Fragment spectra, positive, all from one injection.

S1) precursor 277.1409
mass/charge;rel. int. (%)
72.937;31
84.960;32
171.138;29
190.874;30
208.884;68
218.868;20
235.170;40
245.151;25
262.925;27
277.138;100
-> Fragments with one fitting formula: 171.138 C10H19O2+. Formula: undetermined. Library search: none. The spectrum may be mixed. RT = 752 s CE 32.

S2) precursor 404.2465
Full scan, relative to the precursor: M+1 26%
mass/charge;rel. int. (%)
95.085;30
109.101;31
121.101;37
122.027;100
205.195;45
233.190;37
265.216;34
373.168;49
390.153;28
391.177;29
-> Fragments with one fitting formula: 121.101 C9H13+, 109.101 C8H13+, 95.085 C7H11+. Formula: undetermined. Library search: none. RT = 754 s CE 32.

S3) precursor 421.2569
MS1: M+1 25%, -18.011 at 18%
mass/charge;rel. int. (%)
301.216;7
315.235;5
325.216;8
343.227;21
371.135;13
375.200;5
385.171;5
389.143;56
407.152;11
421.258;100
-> Formula: undetermined. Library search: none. RT = 754 s CE 32.

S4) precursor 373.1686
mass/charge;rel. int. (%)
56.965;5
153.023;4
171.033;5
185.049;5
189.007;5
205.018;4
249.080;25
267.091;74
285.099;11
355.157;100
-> Precursor loses H2O to 355.157. Formula: undetermined. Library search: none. The spectrum may be mixed. RT = 754 s CE 32.

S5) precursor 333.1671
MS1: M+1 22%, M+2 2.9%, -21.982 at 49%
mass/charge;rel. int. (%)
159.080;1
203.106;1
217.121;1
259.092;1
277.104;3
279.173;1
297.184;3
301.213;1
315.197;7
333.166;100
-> Best ion formula, uncertain: C17H26NaO5+. RT = 755 s CE 32.

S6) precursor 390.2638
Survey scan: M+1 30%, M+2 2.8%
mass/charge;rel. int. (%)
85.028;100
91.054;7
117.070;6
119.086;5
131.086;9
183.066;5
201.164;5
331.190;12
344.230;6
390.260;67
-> Precursor loses C3H9N to 331.190. Tentative formulas, best first: C23H36NO4+ 0.87. Assuming C23H36NO4+: main product ions: 331.190 C20H27O4+, 201.164 C15H21+, 183.066 C9H11O4+, 131.086 C10H11+, 119.086 C9H11+, 117.070 C9H9+, 91.054 C7H7+, 85.028 C4H5O2+. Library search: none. RT = 755 s CE 32.

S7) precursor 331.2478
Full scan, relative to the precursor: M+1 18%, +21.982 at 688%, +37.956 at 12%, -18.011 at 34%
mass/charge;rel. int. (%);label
81.070;23;C6H9+
85.028;27;C4H5O2+
93.070;17;C7H9+
98.984;49;
121.101;20;C9H13+
277.217;30;C18H29O2+ loss of 3 H2O
281.190;18;
295.228;63;C18H31O3+ loss of 2 H2O
299.200;100;
313.178;27;
-> Ion C18H35O5+, likely [M+H]+ of C18H34O5; structure open. RT = 755 s CE 32.

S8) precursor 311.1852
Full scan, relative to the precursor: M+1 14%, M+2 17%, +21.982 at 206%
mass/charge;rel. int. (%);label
57.070;9;C4H9+
111.044;5;C6H7O2+
153.054;12;C8H9O3+ loss of C9H18O2
191.105;6;
209.117;100;C12H17O3+ loss of C5H10O2
237.112;94;C13H17O4+ loss of C4H10O
255.123;23;C13H19O5+ loss of C4H8
265.178;7;
293.174;18;C17H25O4+ loss of H2O
311.189;18;
-> Ion C17H27O5+, likely [M+H]+ of C17H26O5; structure open. RT = 755 s CE 32.

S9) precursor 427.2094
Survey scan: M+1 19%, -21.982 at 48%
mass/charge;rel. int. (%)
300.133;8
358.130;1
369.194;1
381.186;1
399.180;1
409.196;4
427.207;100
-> Formula: undetermined. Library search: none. RT = 755 s CE 32.

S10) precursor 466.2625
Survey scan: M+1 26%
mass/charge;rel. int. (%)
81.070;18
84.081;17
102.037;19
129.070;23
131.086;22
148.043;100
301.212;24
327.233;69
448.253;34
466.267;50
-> Precursor loses H2O to 448.253. Fragments with one fitting formula: 131.086 C10H11+, 129.070 C10H9+, 84.081 C5H10N+, 81.070 C6H9+. Formula: undetermined. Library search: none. RT = 757 s CE 32.

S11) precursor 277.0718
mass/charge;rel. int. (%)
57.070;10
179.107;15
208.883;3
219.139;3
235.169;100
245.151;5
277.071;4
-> Reads as inorganic or metal-containing ion. This scan alone may not settle the call. The spectrum may be mixed. RT = 757 s CE 32.

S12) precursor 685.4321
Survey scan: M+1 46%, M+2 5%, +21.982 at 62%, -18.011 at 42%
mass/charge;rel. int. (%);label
81.070;47;C6H9+
159.118;29;C12H15+
515.313;34;
577.367;36;
595.377;72;C40H51O4+ loss of H10O5
613.389;100;C40H53O5+ loss of H8O4
631.398;85;C40H55O6+ loss of 3 H2O
649.406;77;
667.421;93;C40H59O8+ loss of H2O
685.435;54;precursor
-> Best ion formula, uncertain: C40H61O9+. RT = 758 s CE 32.

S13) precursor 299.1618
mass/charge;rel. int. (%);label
81.070;44;C6H9+
143.086;46;C11H11+ loss of C6H13NaO3
145.066;31;C10H9O+ loss of C7H15NaO2
145.101;39;C11H13+ loss of C6H11NaO3
157.101;36;C12H13+ loss of C5H11NaO3
159.117;63;C12H15+ loss of C5H9NaO3
171.117;44;C13H15+ loss of C4H9NaO3
183.117;35;C14H15+ loss of C3H9NaO3
201.128;100;C14H17O+ loss of C3H7NaO2
281.190;96;
-> Best ion formula, uncertain: C17H24NaO3+. The spectrum may be mixed. RT = 758 s CE 32.

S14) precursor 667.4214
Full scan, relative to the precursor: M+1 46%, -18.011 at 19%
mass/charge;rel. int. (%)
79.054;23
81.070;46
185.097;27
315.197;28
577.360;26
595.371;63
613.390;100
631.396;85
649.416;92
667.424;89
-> Best ion formula, uncertain: C40H59O8+. RT = 759 s CE 32.

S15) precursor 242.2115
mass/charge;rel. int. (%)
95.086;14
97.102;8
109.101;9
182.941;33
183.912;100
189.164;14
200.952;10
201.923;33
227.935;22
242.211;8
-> The ion is C14H28NO2+. Another ion of the same compound would help confirm this. Some main peaks are unassigned, so the spectrum may be mixed. The spectrum may be mixed. RT = 759 s CE 32.

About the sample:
Source: Homo sapiens
MS platform: Thermo Q Exactive HF-X Orbitrap
This injection: clinical group: low semen quality; birth outcome: Not-live birth; material: seminal plasma; chromatography: Reversed phase; Acquity UPLC HSS T3 C18 (100 x 2.1mm, 1.8um); seminal quality: LSQ
Study: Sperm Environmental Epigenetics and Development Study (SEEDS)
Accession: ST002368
